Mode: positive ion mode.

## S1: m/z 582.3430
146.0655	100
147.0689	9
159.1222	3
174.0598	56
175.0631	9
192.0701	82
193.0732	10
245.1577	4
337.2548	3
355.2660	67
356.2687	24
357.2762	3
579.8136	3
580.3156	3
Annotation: The ion is C34H48NO7+. A better scan would help confirm this. It comes off at 6.2 min.

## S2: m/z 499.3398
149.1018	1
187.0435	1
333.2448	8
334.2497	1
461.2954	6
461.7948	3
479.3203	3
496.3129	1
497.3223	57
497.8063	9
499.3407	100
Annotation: Candidate ion formulas, none certain: C26H47N2O7+ (50% of fragment height). It comes off at 6.3 min.

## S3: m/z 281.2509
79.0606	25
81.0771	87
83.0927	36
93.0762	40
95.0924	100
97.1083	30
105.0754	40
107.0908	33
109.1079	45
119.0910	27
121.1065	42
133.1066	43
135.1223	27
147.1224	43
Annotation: No annotation. It comes off at 6.7 min.

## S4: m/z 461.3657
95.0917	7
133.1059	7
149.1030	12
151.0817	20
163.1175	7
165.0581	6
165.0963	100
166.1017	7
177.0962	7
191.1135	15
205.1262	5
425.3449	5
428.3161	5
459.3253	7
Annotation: Ion formula probably C29H49O4+. Much of the strong signal is not assigned to this ion. It comes off at 7.4 min.

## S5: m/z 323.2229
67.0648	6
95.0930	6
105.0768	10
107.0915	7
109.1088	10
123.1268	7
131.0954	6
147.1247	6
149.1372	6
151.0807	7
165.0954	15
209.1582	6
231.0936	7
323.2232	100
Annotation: Ion formula probably C19H31O4+. A better scan would help confirm this. It comes off at 5.9 min.

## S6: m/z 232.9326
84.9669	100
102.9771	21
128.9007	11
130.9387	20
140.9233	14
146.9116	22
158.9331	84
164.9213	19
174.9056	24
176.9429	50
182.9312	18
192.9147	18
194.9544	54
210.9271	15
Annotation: Likely inorganic or metal-containing ion. Confidence 0.80. It comes off at 12.5 min.

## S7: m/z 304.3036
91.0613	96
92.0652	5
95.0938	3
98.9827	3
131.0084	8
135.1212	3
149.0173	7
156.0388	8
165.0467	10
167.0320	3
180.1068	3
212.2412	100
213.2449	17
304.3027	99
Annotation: Ion formula probably C21H38N+. A better scan would help confirm this. Much of the strong signal is not assigned to this ion. It comes off at 6.4 min.

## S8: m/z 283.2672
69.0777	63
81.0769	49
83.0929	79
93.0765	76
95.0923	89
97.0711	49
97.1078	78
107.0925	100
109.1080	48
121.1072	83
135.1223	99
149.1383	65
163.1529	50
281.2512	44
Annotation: Ion formula probably C18H35O2+. A better scan would help confirm this. Much of the strong signal is not assigned to this ion. It comes off at 7.2 min.

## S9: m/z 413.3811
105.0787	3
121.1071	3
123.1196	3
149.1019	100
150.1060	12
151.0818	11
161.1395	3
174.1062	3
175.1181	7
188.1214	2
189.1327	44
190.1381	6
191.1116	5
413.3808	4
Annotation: Ion formula probably C29H49O+. A better scan would help confirm this. Much of the strong signal is not assigned to this ion. It comes off at 8.0 min.

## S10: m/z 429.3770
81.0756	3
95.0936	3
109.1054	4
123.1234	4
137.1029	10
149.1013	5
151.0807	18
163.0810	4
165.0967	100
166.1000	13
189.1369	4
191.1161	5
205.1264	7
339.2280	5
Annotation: The ion is C29H49O2+. A better scan would help confirm this. Much of the strong signal is not assigned to this ion. It comes off at 7.4 min.

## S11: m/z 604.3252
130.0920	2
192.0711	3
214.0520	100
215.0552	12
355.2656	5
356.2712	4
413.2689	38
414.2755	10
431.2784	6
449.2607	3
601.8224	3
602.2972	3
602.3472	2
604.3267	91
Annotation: Ion formula probably C34H47NNaO7+. Confidence 0.64. It comes off at 6.3 min.
Structure candidates for C34H47NO7 [M+Na]+, most likely first: 23% CC(CCC(=O)O)C1CCC2C3C(O)CC4CC(OC(=O)CC5C(=O)Nc6ccccc65)CCC4(C)C3CC(O)C12C (in silico); 77% none of these
Annotated peaks: 604.3267 = C34H47NNaO7+ (precursor); 214.0520 = C12H8NO3+

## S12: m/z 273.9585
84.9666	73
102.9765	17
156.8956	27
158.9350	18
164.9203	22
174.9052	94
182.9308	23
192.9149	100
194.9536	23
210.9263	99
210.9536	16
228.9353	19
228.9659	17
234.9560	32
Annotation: Likely inorganic or metal-containing ion. Confidence 0.80. It comes off at 12.5 min.

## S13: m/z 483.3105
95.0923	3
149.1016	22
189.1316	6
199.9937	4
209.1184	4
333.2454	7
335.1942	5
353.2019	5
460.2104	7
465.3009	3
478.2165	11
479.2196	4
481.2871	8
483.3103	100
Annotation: Precursor loses H2O to 465.3009. It comes off at 6.0 min.

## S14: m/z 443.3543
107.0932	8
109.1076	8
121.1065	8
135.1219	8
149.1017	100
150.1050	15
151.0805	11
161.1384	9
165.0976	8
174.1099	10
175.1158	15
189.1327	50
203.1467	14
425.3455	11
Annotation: The ion is C29H47O3+. A better scan would help confirm this. Much of the strong signal is not assigned to this ion. It comes off at 6.7 min.

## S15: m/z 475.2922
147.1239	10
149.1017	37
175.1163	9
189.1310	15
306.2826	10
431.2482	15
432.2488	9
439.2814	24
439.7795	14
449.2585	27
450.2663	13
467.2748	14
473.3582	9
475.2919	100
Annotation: Low-mass fragments fit 147.1239 C5H15N4O+. It comes off at 6.3 min.

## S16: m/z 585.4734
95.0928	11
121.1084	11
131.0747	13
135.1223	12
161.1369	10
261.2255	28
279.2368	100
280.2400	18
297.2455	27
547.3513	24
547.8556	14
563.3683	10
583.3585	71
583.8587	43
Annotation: Ion formula probably C34H65O7+. A better scan would help confirm this. Much of the strong signal is not assigned to this ion. It comes off at 7.5 min.

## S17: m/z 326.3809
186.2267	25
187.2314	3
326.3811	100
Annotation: The ion is C22H48N+. A better scan would help confirm this. It comes off at 7.5 min.

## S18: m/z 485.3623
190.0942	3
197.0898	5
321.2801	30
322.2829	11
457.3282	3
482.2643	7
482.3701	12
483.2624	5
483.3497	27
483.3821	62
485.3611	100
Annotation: Ion formula probably C29H50NaO4+. This ion alone may not settle the call. It comes off at 8.1 min.

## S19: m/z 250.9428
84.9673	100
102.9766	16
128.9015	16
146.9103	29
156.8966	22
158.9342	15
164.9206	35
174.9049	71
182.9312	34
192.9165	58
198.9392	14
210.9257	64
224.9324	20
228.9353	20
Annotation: Likely inorganic or metal-containing ion. Confidence 0.80. It comes off at 12.4 min.

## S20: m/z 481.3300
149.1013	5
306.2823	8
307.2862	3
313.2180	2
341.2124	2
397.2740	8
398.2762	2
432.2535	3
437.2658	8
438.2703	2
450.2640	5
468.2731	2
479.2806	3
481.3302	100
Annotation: Unknown. It comes off at 6.2 min.

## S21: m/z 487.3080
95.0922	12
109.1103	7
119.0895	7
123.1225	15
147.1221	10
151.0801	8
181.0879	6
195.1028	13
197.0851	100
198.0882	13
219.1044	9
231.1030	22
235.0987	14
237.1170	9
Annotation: The ion is C29H43O6+. A better scan would help confirm this. Much of the strong signal is not assigned to this ion. It comes off at 7.9 min.

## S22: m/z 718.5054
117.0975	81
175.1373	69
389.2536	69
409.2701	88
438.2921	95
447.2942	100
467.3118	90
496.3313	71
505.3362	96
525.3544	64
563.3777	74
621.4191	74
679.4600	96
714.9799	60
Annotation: Candidate ion formulas, none certain: C38H73NO9P+ (86% of fragment height). It comes off at 11.7 min.

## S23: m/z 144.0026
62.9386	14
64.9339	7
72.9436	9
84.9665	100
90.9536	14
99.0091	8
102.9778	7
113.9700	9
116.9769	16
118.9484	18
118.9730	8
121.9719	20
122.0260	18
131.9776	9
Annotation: Likely inorganic or metal-containing ion. Confidence 0.80. It comes off at 12.5 min.

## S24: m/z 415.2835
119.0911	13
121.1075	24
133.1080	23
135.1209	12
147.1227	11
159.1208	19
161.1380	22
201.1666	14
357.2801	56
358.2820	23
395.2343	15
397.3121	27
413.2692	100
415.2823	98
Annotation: The ion is C24H40NaO4+. It comes off at 6.2 min.

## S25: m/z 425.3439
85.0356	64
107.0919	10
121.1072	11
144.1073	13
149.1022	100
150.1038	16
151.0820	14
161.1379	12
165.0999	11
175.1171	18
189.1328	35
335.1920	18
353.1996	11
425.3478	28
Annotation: Ion formula probably C29H45O2+. Much of the strong signal is not assigned to this ion. It comes off at 6.7 min.

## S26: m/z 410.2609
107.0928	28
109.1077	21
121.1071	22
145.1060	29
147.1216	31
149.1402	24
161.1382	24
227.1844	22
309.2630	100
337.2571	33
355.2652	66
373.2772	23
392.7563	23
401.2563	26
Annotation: Low-mass fragments fit 149.1402 C5H17N4O+. It comes off at 5.8 min.

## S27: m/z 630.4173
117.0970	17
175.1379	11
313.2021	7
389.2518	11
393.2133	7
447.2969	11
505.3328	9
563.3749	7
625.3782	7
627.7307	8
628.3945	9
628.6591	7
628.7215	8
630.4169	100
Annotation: Likely siloxane background ion. A better scan would help confirm this. Confidence 0.92. It comes off at 9.0 min.

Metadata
Sample origin: Mus musculus
Mass spectrometer: impact
Study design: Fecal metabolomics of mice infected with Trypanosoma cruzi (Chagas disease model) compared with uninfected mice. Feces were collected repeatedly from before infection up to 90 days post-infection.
Method: LC-MS C18 positive ESI, maXis Impact
Infection phase: post
Health: Chagas disease (infected)
Treatment: Trypanosoma cruzi infection (CL+Luc)
Material: feces
Latitude and longitude as deposited: 32.84 N, 117.26 W
Extract: 50% methanol
Time: day 3 post-infection
Accession: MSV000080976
